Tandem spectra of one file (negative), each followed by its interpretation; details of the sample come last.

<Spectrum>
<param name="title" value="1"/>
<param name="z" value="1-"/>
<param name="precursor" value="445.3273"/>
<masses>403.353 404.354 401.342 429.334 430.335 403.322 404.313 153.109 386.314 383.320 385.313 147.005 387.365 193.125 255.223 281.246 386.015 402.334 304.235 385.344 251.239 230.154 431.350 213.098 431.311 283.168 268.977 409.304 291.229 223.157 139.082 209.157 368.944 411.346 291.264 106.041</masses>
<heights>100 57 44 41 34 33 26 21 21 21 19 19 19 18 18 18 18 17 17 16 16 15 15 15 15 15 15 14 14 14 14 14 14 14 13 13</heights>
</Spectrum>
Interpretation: Best ion formula, uncertain: C26H46NaO4-. This ion alone may not settle the call. Some main peaks are unassigned, so the spectrum may be mixed. RT 10.0 min. CE 33.

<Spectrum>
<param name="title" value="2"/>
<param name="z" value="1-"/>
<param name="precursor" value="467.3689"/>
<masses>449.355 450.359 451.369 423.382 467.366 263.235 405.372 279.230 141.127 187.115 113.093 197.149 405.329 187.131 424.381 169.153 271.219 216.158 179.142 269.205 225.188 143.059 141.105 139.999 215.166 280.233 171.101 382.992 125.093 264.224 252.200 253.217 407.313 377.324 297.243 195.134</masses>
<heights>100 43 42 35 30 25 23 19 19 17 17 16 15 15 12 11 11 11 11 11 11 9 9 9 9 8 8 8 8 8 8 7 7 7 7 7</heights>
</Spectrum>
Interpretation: Best ion formula, uncertain: C28H51O5-. This scan alone may not settle the call. RT 10.0 min. CE 35.

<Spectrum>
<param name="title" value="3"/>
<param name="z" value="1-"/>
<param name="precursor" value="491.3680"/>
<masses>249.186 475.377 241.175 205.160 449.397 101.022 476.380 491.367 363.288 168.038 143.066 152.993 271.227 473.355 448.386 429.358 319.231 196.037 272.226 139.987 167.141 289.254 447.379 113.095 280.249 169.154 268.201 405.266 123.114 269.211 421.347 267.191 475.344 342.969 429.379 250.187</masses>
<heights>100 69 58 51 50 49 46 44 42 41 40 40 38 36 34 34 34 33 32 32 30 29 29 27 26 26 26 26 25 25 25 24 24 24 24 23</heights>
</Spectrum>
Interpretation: Best ion formula, uncertain: C30H51O5-. This scan alone may not settle the call. Some main peaks are unassigned, so the spectrum may be mixed. RT 10.0 min. CE 37.

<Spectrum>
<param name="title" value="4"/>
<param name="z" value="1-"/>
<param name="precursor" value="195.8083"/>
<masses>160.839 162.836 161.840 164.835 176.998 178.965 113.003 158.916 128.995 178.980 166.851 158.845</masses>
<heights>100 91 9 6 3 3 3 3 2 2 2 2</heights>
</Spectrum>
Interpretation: Likely inorganic or metal-containing ion. (p = 0.80). RT 10.0 min. CE 13.2.

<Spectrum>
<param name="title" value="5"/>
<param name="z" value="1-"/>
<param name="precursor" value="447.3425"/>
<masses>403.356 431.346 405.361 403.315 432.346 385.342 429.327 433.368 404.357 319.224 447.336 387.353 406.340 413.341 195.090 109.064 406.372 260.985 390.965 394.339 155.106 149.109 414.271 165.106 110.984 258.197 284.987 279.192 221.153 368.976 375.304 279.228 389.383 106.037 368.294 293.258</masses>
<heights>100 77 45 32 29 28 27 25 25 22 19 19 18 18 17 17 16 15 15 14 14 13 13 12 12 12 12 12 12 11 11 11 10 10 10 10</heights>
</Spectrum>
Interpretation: Best ion formula, uncertain: C28H47O4-. This scan alone may not settle the call. Some main peaks are unassigned, so the spectrum may be mixed. RT 10.1 min. CE 33.

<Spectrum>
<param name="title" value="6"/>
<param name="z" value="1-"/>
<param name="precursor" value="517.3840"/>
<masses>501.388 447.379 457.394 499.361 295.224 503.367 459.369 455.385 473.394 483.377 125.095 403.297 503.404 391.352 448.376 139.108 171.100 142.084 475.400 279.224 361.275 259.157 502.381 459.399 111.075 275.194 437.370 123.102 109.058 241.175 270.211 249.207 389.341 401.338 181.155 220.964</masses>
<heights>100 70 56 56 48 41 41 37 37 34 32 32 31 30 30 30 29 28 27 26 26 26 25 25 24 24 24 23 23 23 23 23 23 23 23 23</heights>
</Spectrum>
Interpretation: Best ion formula, uncertain: C32H53O5-. This scan alone may not settle the call. Some main peaks are unassigned, so the spectrum may be mixed. RT 10.1 min. CE 39.

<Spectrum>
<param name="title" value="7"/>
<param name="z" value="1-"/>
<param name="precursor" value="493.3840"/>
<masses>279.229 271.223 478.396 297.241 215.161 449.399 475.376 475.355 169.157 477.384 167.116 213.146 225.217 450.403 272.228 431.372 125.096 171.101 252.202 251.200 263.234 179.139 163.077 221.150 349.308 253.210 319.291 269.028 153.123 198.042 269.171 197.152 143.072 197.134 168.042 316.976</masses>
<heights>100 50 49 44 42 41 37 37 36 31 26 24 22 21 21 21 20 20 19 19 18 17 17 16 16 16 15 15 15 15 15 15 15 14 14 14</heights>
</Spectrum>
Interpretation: Best ion formula, uncertain: C30H53O5-. This scan alone may not settle the call. Some main peaks are unassigned, so the spectrum may be mixed. RT 10.1 min. CE 37.

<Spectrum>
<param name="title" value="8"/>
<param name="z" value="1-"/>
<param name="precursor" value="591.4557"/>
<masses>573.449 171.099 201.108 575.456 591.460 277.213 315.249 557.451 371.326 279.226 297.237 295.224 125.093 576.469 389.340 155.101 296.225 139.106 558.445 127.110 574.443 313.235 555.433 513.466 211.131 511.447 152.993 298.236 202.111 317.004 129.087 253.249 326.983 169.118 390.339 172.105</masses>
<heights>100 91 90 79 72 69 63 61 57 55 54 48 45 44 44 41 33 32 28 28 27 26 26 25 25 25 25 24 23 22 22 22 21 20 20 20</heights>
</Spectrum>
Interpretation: Best ion formula, uncertain: C36H63O6-. This scan alone may not settle the call. Some main peaks are unassigned, so the spectrum may be mixed. RT 10.2 min. CE 45.

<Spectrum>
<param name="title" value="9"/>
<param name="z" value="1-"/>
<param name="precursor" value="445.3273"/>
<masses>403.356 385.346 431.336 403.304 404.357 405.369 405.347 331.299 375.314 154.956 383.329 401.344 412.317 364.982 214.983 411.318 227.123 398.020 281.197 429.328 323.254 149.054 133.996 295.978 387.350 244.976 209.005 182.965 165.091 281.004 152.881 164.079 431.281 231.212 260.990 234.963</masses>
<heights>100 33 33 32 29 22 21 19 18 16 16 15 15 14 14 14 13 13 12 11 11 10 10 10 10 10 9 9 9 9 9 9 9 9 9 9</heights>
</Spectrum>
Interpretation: Best ion formula, uncertain: C26H46NaO4-. This ion alone may not settle the call. Some main peaks are unassigned, so the spectrum may be mixed. RT 10.2 min. CE 33.

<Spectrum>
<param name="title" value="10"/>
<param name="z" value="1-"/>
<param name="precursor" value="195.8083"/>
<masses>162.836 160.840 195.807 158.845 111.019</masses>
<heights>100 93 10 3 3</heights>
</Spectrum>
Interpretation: Likely inorganic or metal-containing ion. (p = 0.80). RT 10.2 min. CE 13.2.

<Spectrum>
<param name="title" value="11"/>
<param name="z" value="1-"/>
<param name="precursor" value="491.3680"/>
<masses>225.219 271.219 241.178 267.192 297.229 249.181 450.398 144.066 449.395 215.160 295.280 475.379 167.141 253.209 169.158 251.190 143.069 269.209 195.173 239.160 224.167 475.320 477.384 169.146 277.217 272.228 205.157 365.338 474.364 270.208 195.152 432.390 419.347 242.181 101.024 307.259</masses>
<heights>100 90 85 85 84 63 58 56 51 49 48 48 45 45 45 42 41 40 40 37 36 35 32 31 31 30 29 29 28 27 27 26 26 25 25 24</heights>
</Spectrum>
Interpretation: Best ion formula, uncertain: C30H51O5-. This scan alone may not settle the call. Some main peaks are unassigned, so the spectrum may be mixed. RT 10.2 min. CE 37.

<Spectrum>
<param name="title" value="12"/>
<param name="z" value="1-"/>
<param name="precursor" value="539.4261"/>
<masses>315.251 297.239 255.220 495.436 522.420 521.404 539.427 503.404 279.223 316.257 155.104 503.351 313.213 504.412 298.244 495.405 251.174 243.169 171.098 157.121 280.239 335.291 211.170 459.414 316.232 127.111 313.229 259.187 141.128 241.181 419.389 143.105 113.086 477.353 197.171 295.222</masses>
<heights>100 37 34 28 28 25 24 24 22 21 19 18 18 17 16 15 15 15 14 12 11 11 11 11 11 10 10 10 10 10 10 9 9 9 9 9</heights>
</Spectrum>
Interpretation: Composition C32H59O6-; not identified further. This scan alone may not settle the call. RT 10.2 min. CE 41.

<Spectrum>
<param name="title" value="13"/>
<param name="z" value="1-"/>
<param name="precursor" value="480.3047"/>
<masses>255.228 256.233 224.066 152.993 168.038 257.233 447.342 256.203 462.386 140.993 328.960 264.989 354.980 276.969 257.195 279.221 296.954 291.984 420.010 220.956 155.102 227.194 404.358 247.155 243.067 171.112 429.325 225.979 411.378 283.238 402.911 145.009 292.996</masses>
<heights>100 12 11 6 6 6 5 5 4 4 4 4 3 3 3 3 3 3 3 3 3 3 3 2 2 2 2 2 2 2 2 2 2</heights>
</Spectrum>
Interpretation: Best ion formula, uncertain: C25H42N3O6-. This scan alone may not settle the call. Some main peaks are unassigned, so the spectrum may be mixed. RT 10.2 min. CE 36.

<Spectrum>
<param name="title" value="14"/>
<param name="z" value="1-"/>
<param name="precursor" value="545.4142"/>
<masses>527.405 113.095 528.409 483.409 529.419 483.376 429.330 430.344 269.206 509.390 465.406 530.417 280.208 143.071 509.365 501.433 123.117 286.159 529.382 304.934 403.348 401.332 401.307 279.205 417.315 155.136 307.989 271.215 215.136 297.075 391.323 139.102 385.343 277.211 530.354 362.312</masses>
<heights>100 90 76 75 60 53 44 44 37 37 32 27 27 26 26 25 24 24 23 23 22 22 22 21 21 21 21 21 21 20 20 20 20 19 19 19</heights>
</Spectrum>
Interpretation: Best ion formula, uncertain: C32H58NaO5-. This ion alone may not settle the call. RT 10.3 min. CE 41.

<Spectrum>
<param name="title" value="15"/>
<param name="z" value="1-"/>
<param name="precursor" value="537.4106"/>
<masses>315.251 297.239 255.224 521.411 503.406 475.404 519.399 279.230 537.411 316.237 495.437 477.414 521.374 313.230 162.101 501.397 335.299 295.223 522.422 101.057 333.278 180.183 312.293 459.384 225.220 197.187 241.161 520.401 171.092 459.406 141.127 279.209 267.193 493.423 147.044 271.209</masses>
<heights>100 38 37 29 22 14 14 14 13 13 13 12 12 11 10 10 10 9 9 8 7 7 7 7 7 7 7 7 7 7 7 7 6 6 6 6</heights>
<ann>"C18H35O4-" "C18H33O3-" "" "" "" "" "C32H55O5- (loss of H2O)" "C18H31O2-" "precursor" "C21H32O2-•" "" "" "" "" "" "" "" "" "" "" "C22H37O2-" "" "" "" "C15H29O-" "" "" "" "" "" "C9H17O-" "C21H27-" "C16H27O3-" "C31H57O4- (loss of CO2)" "C9H7O2-" ""</ann>
</Spectrum>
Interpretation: Best ion formula, uncertain: C32H57O6-. The call may need more than this one scan. (p = 0.53). RT 10.3 min. CE 41.

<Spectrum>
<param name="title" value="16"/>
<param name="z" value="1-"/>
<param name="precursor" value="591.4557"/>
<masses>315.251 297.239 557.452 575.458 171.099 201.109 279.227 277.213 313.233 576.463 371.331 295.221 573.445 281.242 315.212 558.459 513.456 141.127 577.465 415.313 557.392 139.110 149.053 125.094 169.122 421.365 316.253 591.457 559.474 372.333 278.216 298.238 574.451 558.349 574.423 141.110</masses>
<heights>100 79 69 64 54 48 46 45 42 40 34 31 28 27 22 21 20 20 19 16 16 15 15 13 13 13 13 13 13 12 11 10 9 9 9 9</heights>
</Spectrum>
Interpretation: Best ion formula, uncertain: C36H63O6-. The call may need more than this one scan. Some main peaks are unassigned, so the spectrum may be mixed. RT 10.3 min. CE 45.

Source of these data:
Organism: Homo sapiens
Mass spectrometer: Agilent 6550 QTOF
Preparation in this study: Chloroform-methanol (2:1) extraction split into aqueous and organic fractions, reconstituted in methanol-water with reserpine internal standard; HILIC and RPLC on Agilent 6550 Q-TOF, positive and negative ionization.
Method: RPLC negative mode
Material: follicular fluid
Sample: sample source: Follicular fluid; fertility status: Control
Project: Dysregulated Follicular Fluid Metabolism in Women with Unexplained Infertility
